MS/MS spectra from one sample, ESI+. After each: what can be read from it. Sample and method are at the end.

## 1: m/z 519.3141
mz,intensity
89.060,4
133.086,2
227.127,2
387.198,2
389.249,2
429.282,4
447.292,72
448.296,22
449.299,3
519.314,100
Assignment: Ion C24H48NaO10+, likely [M+Na]+ of C24H48O10; structure open. Estimated probability 0.83. Observed at 4.0 min.
Fragment ions: 519.314: C24H48NaO10+ precursor; 447.292: C21H44NaO8+ (loss of C3H4O2); 429.282: C21H42NaO7+ (loss of C3H6O3); 89.060: C4H9O2+
Ranked candidates for C24H48O10 [M+Na]+: CC(O)COC(C)COC(C)COC(C)COC(C)COC(C)COC(C)COCCC(=O)O, p=0.22; CC(O)COC(C)COC(C)COC(C)COC(C)COC(C)COC(C)COC(C)C(=O)O (in silico), p=0.04; CCCCCCCOCCOCCOCCOCCOCCOCCOCCOCCC(=O)O, p=0.03; CC(CO)OCC(C)OCC(C)OCC(C)OCC(C)OCC(C)OCC(C)OCCC(=O)O (in silico), p=0.03; none of these, p=0.68

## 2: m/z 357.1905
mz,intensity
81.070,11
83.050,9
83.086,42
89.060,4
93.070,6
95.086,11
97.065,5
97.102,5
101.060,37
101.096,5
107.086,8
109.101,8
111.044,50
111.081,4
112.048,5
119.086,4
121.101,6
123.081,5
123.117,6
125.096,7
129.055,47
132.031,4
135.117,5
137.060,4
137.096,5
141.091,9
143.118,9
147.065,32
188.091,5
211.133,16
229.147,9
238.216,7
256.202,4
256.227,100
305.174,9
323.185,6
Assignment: Composition C18H29O7+; not identified further. A better scan would help confirm this. Estimated probability 0.92. Observed at 4.0 min.
Fragment ions: 211.133: C12H19O3+; 147.065: C6H11O4+; 141.091: C8H13O2+; 137.096: C9H13O+; 137.060: C8H9O2+; 135.117: C10H15+; 129.055: C6H9O3+; 125.096: C8H13O+; 123.117: C9H15+; 123.081: C8H11O+; 121.101: C9H13+; 119.086: C9H11+; 111.081: C7H11O+; 111.044: C6H7O2+; 109.101: C8H13+; 107.086: C8H11+; 101.096: C6H13O+; 101.060: C5H9O2+; 97.102: C7H13+; 97.065: C6H9O+; 95.086: C7H11+; 93.070: C7H9+; 89.060: C4H9O2+; 83.086: C6H11+; 83.050: C5H7O+; 81.070: C6H9+

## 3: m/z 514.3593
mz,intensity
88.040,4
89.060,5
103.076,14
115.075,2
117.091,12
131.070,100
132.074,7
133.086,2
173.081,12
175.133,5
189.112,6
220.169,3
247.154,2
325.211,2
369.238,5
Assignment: Ion C24H52NO10+, likely [M+NH4]+ of C24H48O10; structure open. A better scan would help confirm this. Estimated probability 0.84. Observed at 4.0 min.
Fragment ions: 189.112: C9H17O4+; 175.133: C9H19O3+; 173.081: C8H13O4+; 131.070: C6H11O3+; 117.091: C6H13O2+; 103.076: C5H11O2+; 89.060: C4H9O2+

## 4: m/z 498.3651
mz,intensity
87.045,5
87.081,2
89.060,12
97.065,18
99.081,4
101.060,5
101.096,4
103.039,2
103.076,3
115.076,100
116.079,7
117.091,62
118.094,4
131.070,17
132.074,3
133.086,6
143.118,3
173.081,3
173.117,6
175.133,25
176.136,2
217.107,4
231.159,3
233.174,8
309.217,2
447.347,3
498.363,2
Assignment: Ion C24H52NO9+, likely [M+NH4]+ of C24H48O9; structure open. Estimated probability 0.76. Observed at 4.0 min.
Fragment ions: 498.363: C24H52NO9+ precursor; 233.174: C12H25O4+; 175.133: C9H19O3+; 173.117: C9H17O3+; 131.070: C6H11O3+; 117.091: C6H13O2+; 115.076: C6H11O2+; 101.096: C6H13O+; 101.060: C5H9O2+; 97.065: C6H9O+; 89.060: C4H9O2+; 87.045: C4H7O2+

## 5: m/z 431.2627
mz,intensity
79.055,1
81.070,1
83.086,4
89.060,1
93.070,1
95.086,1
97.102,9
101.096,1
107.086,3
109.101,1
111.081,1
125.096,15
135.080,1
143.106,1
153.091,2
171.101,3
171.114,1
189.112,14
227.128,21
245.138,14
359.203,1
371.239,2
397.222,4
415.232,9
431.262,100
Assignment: Formula candidates: C22H39O8+ (96% of fragment height). Low-mass fragments fit 125.096 C8H13O+, 107.086 C8H11+, 97.102 C7H13+, 89.060 C4H9O2+, 83.086 C6H11+, 81.070 C6H9+. Observed at 4.0 min.

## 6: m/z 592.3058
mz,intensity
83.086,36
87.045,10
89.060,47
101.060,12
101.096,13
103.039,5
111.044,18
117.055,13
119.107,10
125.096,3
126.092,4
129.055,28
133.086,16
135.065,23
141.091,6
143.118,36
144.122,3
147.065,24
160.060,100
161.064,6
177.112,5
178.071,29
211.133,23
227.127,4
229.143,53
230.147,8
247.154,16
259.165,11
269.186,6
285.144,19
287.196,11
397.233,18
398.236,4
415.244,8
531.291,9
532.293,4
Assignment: Low-mass fragments fit 129.055 C6H9O3+, 119.107 C6H15O2+, 117.055 C5H9O3+, 111.044 C6H7O2+, 103.039 C4H7O3+, 101.096 C6H13O+, 101.060 C5H9O2+, 89.060 C4H9O2+, 87.045 C4H7O2+, 83.086 C6H11+. Possible markers: 89.060 (polyethylene glycol unit). Observed at 4.0 min.

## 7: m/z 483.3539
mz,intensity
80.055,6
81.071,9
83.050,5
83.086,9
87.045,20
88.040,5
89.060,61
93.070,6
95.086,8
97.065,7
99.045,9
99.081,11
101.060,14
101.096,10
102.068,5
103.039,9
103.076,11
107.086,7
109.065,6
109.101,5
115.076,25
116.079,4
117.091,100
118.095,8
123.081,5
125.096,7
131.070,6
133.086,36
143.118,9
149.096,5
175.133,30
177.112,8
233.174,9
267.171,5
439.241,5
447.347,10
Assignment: [M+H]+ of C24H50O9; best candidate, uncertain: PPG (8), CC(O)COC(C)COC(C)COC(C)COC(C)COC(C)COC(C)COC(C)CO. Likely class: Organooxygen compounds. Estimated probability 0.59. Observed at 4.0 min.
Fragment ions: 233.174: C12H25O4+; 175.133: C9H19O3+; 149.096: C10H13O+; 131.070: C6H11O3+; 125.096: C8H13O+; 123.081: C8H11O+; 117.091: C6H13O2+; 115.076: C6H11O2+; 109.101: C8H13+; 109.065: C7H9O+; 107.086: C8H11+; 103.076: C5H11O2+; 103.039: C4H7O3+; 101.096: C6H13O+; 101.060: C5H9O2+; 99.081: C6H11O+; 99.045: C5H7O2+; 97.065: C6H9O+; 95.086: C7H11+; 93.070: C7H9+; 89.060: C4H9O2+; 87.045: C4H7O2+; 83.086: C6H11+; 83.050: C5H7O+; 81.071: C6H9+
Ranked candidates for C24H50O9 [M+H]+: PPG (8), CC(O)COC(C)COC(C)COC(C)COC(C)COC(C)COC(C)COC(C)CO, p=0.59; OCCCOCCCOCCCOCCCOCCCOCCCOCCCOCCCO, p=0.03; CC(O)COC(C)COC(C)COC(C)COCC(C)OCC(C)OCC(C)OCC(C)O, p=0.03; none of these, p=0.35

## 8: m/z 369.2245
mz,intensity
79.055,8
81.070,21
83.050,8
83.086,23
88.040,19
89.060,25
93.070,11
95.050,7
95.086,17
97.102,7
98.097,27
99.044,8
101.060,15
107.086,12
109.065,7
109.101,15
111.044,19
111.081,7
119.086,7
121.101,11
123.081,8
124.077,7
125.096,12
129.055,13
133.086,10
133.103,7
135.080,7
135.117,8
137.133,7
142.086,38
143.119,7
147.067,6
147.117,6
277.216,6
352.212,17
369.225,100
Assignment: Ion C18H34NaO6+, likely [M+Na]+ of C18H34O6; structure open. Another ion of the same compound would help confirm this. Estimated probability 0.73. Observed at 4.0 min.
Fragment ions: 369.225: C18H34NaO6+ precursor; 277.216: C18H29O2+ (loss of H5NaO4); 147.117: C11H15+; 137.133: C10H17+; 135.117: C10H15+; 135.080: C9H11O+; 129.055: C6H9O3+; 125.096: C8H13O+; 123.081: C8H11O+; 121.101: C9H13+; 119.086: C9H11+; 111.081: C7H11O+; 111.044: C6H7O2+; 109.101: C8H13+; 109.065: C7H9O+; 107.086: C8H11+; 101.060: C5H9O2+; 99.044: C5H7O2+; 97.102: C7H13+; 95.086: C7H11+; 95.050: C6H7O+; 93.070: C7H9+; 89.060: C4H9O2+; 83.086: C6H11+; 83.050: C5H7O+; 81.070: C6H9+; 79.055: C6H7+

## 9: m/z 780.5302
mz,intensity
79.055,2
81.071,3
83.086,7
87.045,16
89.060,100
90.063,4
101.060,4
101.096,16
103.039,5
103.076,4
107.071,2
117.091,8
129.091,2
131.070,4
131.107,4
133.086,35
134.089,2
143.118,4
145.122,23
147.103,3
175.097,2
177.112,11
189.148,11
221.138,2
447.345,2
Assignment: Low-mass fragments fit 117.091 C6H13O2+, 101.096 C6H13O+, 89.060 C4H9O2+, 87.045 C4H7O2+, 83.086 C6H11+. Possible markers: 89.060 (polyethylene glycol unit). Observed at 4.0 min.

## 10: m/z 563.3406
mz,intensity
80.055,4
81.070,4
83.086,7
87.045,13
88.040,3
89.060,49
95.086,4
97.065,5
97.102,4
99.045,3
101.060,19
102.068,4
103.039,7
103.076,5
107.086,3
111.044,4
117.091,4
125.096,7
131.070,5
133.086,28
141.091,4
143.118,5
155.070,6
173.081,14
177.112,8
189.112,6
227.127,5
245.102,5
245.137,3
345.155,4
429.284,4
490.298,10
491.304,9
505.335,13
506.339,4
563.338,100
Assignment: Tentative composition C26H52NaO11+. Another ion of the same compound would help confirm this. Estimated probability 0.56. Observed at 4.0 min.
Fragment ions: 563.338: C26H52NaO11+ precursor; 505.335: C24H50NaO9+ (loss of C2H2O2); 245.137: C10H22NaO5+; 245.102: C11H17O6+; 189.112: C9H17O4+; 173.081: C8H13O4+; 155.070: C8H11O3+; 141.091: C8H13O2+; 131.070: C6H11O3+; 125.096: C8H13O+; 117.091: C6H13O2+; 111.044: C6H7O2+; 107.086: C8H11+; 103.076: C5H11O2+; 103.039: C4H7O3+; 101.060: C5H9O2+; 99.045: C5H7O2+; 97.102: C7H13+; 97.065: C6H9O+; 95.086: C7H11+; 89.060: C4H9O2+; 87.045: C4H7O2+; 83.086: C6H11+; 81.070: C6H9+

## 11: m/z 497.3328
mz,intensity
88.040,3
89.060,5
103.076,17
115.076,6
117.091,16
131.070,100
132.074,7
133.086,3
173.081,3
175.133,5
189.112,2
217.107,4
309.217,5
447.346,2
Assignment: Tentative composition C24H49O10+. A better scan would help confirm this. Estimated probability 0.78. Observed at 4.0 min.
Fragment ions: 217.107: C10H17O5+; 175.133: C9H19O3+; 131.070: C6H11O3+; 117.091: C6H13O2+; 115.076: C6H11O2+; 103.076: C5H11O2+; 89.060: C4H9O2+
Ranked candidates for C24H48O10 [M+H]+: CC(O)COC(C)COC(C)COC(C)COC(C)COC(C)COC(C)COC(C)C(=O)O (in silico), p=0.06; CC(O)COC(C)COC(C)COC(C)C(=O)OC(C)COC(C)COC(C)COC(C)CO, p=0.04; CC(O)COC(C)COC(C)COC(C)COC(C)COC(C)COC(C)COCCC(=O)O, p=0.03; none of these, p=0.87

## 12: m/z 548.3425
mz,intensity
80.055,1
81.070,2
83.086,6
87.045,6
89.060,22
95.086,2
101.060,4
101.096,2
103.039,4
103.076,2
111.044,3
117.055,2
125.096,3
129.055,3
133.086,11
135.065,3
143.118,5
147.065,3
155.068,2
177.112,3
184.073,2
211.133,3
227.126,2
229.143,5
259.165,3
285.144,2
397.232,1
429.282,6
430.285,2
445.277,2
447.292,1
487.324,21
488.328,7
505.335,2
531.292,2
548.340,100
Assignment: Low-mass fragments fit 129.055 C6H9O3+, 125.096 C8H13O+, 117.055 C5H9O3+, 111.044 C6H7O2+, 103.076 C5H11O2+, 103.039 C4H7O3+, 101.096 C6H13O+, 101.060 C5H9O2+, 95.086 C7H11+, 89.060 C4H9O2+, 87.045 C4H7O2+, 83.086 C6H11+, 81.070 C6H9+. Possible markers: 89.060 (polyethylene glycol unit). Observed at 4.0 min.

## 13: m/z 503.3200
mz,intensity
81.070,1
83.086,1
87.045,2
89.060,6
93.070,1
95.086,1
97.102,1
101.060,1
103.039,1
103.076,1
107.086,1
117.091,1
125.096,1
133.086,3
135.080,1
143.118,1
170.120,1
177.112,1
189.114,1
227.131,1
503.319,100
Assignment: Tentative composition C24H48NaO9+. Another ion of the same compound would help confirm this. Estimated probability 0.73. Observed at 4.0 min.
Fragment ions: 503.319: C24H48NaO9+ precursor; 135.080: C9H11O+; 125.096: C8H13O+; 117.091: C6H13O2+; 107.086: C8H11+; 103.076: C5H11O2+; 103.039: C4H7O3+; 101.060: C5H9O2+; 97.102: C7H13+; 95.086: C7H11+; 93.070: C7H9+; 89.060: C4H9O2+; 87.045: C4H7O2+; 83.086: C6H11+; 81.070: C6H9+

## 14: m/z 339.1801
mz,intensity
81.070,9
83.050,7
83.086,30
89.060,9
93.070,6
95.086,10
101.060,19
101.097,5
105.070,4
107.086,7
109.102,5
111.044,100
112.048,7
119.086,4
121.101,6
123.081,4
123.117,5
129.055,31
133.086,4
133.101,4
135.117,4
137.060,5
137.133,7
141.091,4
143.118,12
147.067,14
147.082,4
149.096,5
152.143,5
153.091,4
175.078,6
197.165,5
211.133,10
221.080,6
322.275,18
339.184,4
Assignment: Tentative composition C18H27O6+. Estimated probability 0.79. Observed at 3.9 min.
Fragment ions: 339.184: C18H27O6+ precursor; 221.080: C12H13O4+; 211.133: C12H19O3+; 153.091: C9H13O2+; 149.096: C10H13O+; 141.091: C8H13O2+; 137.133: C10H17+; 137.060: C8H9O2+; 135.117: C10H15+; 129.055: C6H9O3+; 123.117: C9H15+; 121.101: C9H13+; 119.086: C9H11+; 111.044: C6H7O2+; 109.102: C8H13+; 107.086: C8H11+; 101.097: C6H13O+; 101.060: C5H9O2+; 95.086: C7H11+; 93.070: C7H9+; 89.060: C4H9O2+; 83.086: C6H11+; 83.050: C5H7O+; 81.070: C6H9+

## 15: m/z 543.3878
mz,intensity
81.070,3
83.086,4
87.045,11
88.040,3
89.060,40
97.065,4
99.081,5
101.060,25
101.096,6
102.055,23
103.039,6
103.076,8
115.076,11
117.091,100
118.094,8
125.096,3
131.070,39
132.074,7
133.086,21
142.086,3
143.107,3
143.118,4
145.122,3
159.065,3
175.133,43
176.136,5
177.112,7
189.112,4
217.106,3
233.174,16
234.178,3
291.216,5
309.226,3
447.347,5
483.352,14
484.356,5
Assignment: Low-mass fragments fit 117.091 C6H13O2+, 115.076 C6H11O2+, 103.076 C5H11O2+, 103.039 C4H7O3+, 102.055 C4H8NO2+, 101.096 C6H13O+, 101.060 C5H9O2+, 89.060 C4H9O2+, 87.045 C4H7O2+. Possible markers: 89.060 (polyethylene glycol unit). Observed at 4.0 min.

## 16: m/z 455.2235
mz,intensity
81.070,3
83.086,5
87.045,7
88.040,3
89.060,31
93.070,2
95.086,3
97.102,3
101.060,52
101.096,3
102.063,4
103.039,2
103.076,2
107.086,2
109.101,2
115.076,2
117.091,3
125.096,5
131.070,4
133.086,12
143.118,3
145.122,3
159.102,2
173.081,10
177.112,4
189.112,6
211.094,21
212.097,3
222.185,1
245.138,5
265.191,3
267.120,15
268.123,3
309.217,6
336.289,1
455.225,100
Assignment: Low-mass fragments fit 131.070 C6H11O3+, 125.096 C8H13O+, 117.091 C6H13O2+, 101.096 C6H13O+, 101.060 C5H9O2+, 97.102 C7H13+, 95.086 C7H11+, 89.060 C4H9O2+, 88.040 C3H6NO2+, 87.045 C4H7O2+, 83.086 C6H11+, 81.070 C6H9+. Possible markers: 89.060 (polyethylene glycol unit). Observed at 4.0 min.

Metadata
Listed for the study as a whole: Homo sapiens, environmental samples
MS platform: Orbitrap (Q-Exactive)
Preparation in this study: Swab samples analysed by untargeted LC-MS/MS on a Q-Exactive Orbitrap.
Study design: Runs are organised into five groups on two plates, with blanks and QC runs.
Material: swab
